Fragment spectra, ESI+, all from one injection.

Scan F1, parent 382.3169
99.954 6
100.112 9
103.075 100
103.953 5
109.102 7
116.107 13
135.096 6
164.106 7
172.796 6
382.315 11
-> By mass alone: 109.102 C8H13+, 103.075 C5H11O2+, 100.112 C6H14N+. Retention 37.3 min.

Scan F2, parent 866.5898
95.085 19 C7H11+
124.938 16
184.073 100 C5H15NO4P+
207.998 48
314.126 13
339.290 49 C21H39O3+
385.273 18
463.219 97
464.223 85
481.227 12
482.231 22 C24H37NO7P+
509.203 74
510.206 92
527.214 21
528.217 14
543.193 15
544.194 15
683.515 13 C43H72O4P+
-> Tentatively the lipid PS 42:5 (C48H84NO10P, [M+H]+). (p = 0.65). Retention 38.2 min.

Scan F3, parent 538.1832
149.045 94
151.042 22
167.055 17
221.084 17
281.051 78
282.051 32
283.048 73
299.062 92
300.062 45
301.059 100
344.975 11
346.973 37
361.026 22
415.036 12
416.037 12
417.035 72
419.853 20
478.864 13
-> By mass alone: 149.045 C5H9O5+. Retention 38.2 min.

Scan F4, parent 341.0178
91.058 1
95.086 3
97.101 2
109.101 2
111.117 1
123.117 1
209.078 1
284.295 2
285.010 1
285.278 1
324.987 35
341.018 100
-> Ranked ion formulas (unconfirmed): C10H15O9P2+, score 0.43. By mass alone: 109.101 C8H13+, 97.101 C7H13+, 95.086 C7H11+. Retention 37.4 min.

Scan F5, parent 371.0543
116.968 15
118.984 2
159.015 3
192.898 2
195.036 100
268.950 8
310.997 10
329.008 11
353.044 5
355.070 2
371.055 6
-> Reads as metal adduct ion. (p = 0.78). Retention 36.6 min.

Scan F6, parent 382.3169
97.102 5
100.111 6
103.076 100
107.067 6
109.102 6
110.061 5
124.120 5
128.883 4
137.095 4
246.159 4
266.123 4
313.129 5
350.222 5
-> By mass alone: 109.102 C8H13+, 103.076 C5H11O2+, 97.102 C7H13+. Retention 36.0 min.

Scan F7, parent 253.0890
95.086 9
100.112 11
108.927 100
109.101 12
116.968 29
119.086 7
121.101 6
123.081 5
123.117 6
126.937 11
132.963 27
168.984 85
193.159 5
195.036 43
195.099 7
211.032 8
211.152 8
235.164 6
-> By mass alone: 123.117 C9H15+, 123.081 C8H11O+, 121.101 C9H13+, 119.086 C9H11+, 109.101 C8H13+, 95.086 C7H11+. Retention 39.7 min.

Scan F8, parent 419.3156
94.945 3
100.113 6
107.051 3
149.023 100 C8H5O3+
151.150 3
164.046 3
170.115 3
216.124 3
255.223 4
282.846 3
310.729 3
325.698 3
361.016 8
-> Ion C26H43O4+, likely [M+H]+ of C26H42O4; structure open. Likely class: Benzene and substituted derivatives. (p = 0.71). Retention 39.7 min.
Candidates for C26H42O4 [M+H]+, with the chance of each: Diisononyl phthalate, CC(C)CCCCCCOC(=O)c1ccccc1C(=O)OCCCCCCC(C)C, p=0.09; Octyl decyl phthalate, CCCCCCCCCCOC(=O)c1ccccc1C(=O)OCCCCCCCC, p=0.05; 1-O-dodecyl 2-O-(4-methylpentyl) benzene-1,2-dicarboxylate, CCCCCCCCCCCCOC(=O)c1ccccc1C(=O)OCCCC(C)C, p=0.03; something else, p=0.83

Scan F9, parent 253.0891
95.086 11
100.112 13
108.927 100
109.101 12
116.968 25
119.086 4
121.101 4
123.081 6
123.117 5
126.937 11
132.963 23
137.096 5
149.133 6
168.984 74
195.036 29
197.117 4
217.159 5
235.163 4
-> By mass alone: 149.133 C11H17+, 137.096 C9H13O+, 123.081 C8H11O+, 109.101 C8H13+, 95.086 C7H11+. Retention 35.6 min.

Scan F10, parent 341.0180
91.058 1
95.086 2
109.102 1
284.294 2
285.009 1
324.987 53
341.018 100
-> Ranked ion formulas (unconfirmed): C14H14ClN2O2S2+, score 0.08. Retention 35.8 min.

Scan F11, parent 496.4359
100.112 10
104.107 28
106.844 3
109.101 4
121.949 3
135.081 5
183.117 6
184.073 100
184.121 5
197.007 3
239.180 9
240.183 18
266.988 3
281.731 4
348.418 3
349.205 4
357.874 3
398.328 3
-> By mass alone: 135.081 C9H11O+, 104.107 C5H14NO+, 100.112 C6H14N+. Possible markers: 104.107 (choline). Retention 39.6 min.

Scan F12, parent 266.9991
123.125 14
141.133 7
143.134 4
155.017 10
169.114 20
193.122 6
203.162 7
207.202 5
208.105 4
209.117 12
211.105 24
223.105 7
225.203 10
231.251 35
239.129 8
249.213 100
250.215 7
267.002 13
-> Reads as inorganic or metal-containing ion. This scan alone may not settle the call. (p = 0.78). Retention 39.1 min.

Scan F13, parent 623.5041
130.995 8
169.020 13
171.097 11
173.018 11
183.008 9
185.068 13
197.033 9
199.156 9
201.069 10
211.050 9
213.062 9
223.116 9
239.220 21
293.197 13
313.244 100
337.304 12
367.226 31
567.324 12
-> Ion formula C41H67O4+; adduct and structure open. This scan alone may not settle the call. Much of the strong signal is not assigned to this ion. Retention 39.3 min.

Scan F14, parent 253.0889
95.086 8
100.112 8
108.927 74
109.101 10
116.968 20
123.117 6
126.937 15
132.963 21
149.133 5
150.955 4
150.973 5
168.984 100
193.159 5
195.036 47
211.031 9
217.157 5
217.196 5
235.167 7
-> By mass alone: 149.133 C11H17+, 123.117 C9H15+, 109.101 C8H13+, 95.086 C7H11+. Retention 37.8 min.

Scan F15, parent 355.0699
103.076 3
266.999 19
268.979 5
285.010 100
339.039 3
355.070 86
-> Reads as siloxane background ion. (p = 0.95). Retention 39.1 min.

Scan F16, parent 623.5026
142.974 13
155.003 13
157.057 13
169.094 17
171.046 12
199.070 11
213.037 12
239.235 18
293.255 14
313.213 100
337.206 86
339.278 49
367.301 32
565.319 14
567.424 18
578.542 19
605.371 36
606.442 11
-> Ion formula C41H67O4+; adduct and structure open. This scan alone may not settle the call. Much of the strong signal is not assigned to this ion. Retention 38.4 min.

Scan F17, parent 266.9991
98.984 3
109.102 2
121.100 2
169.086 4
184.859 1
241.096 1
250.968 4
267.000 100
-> Reads as inorganic or metal-containing ion. (p = 0.80). Retention 40.1 min.

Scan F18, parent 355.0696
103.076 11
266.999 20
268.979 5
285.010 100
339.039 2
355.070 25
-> Reads as siloxane background ion. (p = 0.95). Retention 40.1 min.

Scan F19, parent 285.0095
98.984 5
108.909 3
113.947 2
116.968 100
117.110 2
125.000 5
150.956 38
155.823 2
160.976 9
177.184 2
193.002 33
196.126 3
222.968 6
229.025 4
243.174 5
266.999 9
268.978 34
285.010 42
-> Reads as inorganic or metal-containing ion. (p = 0.80). Retention 35.2 min.

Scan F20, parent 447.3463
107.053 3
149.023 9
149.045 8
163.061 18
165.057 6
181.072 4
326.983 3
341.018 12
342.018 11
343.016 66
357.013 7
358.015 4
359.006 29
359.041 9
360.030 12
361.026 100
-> Best ion formula, uncertain: C28H47O4+. This ion alone may not settle the call. Much of the strong signal is not assigned to this ion. Retention 36.4 min.

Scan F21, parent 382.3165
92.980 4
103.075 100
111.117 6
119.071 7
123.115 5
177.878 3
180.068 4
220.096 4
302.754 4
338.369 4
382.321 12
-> By mass alone: 119.071 C5H11O3+, 111.117 C8H15+, 103.075 C5H11O2+. Retention 38.3 min.

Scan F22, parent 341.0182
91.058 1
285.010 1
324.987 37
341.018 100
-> Ranked ion formulas (unconfirmed): C14H14ClN2O2S2+, score 0.08. Retention 39.1 min.

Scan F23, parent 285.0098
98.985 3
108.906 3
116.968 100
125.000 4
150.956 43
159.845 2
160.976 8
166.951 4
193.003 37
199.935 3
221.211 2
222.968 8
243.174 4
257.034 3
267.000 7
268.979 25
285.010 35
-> Reads as inorganic or metal-containing ion. (p = 0.80). Retention 39.2 min.

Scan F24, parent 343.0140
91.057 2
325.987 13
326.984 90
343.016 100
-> Reads as inorganic or metal-containing ion. This scan alone may not settle the call. (p = 0.78). Retention 35.2 min.

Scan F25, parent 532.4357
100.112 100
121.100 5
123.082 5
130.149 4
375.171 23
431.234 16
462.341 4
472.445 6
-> Ranked ion formulas (unconfirmed): C33H58NO4+, score 0.12. By mass alone: 100.112 C6H14N+. Retention 38.0 min.

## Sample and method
Organism or sample type: Mus musculus
Acquired on: LTQ Orbitrap Velos Pro
Method: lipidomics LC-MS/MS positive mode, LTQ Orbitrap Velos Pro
Time: 4 days
Material: lung
Study: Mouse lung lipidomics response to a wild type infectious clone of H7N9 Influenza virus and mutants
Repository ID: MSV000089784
